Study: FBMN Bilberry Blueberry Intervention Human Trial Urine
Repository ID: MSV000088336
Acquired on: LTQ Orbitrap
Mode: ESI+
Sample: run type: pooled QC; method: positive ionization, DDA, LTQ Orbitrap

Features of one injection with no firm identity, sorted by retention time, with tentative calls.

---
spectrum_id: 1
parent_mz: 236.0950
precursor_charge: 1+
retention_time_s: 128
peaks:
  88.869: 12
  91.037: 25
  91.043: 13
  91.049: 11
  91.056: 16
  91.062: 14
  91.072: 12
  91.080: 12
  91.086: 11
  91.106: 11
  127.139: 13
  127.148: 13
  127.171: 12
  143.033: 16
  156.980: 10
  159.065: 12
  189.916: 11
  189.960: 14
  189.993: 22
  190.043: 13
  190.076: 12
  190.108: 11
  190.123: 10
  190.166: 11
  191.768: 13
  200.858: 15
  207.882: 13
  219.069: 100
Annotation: Formula candidates: C9H18NO4S+ (score 0.36, explains 26%). Precursor loses NH3 to 219.069.

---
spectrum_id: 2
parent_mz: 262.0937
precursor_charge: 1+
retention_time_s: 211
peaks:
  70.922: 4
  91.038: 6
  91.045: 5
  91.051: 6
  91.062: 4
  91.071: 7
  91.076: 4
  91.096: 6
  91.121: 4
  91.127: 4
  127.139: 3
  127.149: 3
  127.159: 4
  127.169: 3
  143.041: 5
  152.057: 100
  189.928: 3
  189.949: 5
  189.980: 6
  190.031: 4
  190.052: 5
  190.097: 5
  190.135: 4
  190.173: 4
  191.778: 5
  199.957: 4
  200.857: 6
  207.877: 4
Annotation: Not annotated.

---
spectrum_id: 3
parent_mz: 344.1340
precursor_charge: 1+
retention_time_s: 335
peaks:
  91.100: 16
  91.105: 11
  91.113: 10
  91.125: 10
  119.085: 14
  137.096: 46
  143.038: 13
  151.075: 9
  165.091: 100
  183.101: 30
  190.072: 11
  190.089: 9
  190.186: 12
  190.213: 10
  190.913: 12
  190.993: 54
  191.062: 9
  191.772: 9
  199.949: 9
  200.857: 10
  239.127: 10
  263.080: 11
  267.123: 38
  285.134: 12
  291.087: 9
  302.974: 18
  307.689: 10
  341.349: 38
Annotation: No annotation.

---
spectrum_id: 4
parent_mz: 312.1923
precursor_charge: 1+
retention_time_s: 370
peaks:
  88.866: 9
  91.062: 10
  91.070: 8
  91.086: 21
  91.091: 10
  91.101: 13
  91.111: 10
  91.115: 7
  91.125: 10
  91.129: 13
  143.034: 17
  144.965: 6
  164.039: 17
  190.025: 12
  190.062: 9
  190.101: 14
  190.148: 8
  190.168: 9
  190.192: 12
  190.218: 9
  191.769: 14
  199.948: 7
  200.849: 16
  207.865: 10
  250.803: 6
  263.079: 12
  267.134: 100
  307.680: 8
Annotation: Precursor loses C2H7N to 267.134.

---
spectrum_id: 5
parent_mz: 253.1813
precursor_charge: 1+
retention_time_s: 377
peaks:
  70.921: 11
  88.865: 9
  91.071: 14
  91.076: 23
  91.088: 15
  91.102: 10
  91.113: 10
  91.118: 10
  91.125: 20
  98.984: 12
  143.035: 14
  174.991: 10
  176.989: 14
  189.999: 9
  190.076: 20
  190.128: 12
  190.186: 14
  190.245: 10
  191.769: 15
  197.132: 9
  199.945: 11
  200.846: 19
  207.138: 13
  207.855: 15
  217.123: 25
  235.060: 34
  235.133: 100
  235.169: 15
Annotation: Precursor loses H2O to 235.169.

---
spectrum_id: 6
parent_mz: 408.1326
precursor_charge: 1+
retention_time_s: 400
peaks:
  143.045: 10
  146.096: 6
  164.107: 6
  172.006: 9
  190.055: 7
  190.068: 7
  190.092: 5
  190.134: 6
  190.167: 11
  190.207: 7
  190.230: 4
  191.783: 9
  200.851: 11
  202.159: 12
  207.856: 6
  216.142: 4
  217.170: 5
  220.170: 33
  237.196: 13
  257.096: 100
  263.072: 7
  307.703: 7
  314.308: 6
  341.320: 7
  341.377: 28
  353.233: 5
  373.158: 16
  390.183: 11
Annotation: Not annotated.

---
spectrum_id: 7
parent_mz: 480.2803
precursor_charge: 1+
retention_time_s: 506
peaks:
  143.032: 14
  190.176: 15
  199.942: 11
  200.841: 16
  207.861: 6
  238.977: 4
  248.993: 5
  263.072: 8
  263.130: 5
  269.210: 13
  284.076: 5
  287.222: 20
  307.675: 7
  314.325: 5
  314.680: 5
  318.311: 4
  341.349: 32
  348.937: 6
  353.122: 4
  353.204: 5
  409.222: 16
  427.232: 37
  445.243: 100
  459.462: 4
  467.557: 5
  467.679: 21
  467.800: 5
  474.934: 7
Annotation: Ion C22H42NO10+, likely [M+NH4]+ of C22H38O10; structure open. This scan alone may not settle the call. Estimated probability 0.89.
Fragment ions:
269.210 = C16H29O3+
409.222 = C22H33O7+ (H9NO3 lost)
427.232 = C22H35O8+ (2 H2O + NH3 lost)
445.243 = C22H37O9+ (H2O + NH3 lost)

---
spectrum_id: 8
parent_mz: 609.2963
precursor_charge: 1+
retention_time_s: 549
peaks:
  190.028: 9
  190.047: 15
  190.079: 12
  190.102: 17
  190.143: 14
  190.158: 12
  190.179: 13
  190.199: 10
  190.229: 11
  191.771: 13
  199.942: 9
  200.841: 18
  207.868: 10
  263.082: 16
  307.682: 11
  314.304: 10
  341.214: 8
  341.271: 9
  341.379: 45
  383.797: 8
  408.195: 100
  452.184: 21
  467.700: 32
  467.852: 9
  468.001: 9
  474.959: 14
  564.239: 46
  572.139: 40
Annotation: Best ion formula, uncertain: C37H41N2O6+.
